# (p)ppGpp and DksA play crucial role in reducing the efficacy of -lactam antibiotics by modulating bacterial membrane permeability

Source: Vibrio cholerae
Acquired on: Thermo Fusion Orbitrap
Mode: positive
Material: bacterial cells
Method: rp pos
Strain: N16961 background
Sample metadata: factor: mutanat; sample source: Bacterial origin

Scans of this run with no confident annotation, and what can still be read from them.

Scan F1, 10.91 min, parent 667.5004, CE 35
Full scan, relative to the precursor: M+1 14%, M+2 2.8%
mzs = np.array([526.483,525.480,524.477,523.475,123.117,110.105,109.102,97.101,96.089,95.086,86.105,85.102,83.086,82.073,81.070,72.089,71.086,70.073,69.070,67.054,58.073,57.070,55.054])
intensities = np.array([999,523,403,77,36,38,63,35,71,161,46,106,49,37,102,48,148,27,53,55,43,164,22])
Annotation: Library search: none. No formula scored well. Mass differences fit C2H8NO4P to 526.483. Low-mass fragments fit 109.102 C8H13+, 95.086 C7H11+, 85.102 C6H13+, 81.070 C6H9+, 71.086 C5H11+, 69.070 C5H9+, 67.054 C5H7+, 57.070 C4H9+.

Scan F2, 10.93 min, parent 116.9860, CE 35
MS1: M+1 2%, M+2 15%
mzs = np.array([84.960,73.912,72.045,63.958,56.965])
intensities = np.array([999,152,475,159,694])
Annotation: Likely inorganic or metal-containing ion. A better scan would help confirm this. Confidence 0.78.

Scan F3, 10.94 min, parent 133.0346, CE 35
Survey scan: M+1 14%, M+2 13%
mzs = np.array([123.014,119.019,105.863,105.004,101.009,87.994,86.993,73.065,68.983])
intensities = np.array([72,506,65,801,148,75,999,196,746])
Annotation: Likely magnesium adduct ion: MgC3H9O4+. Confidence 0.97.
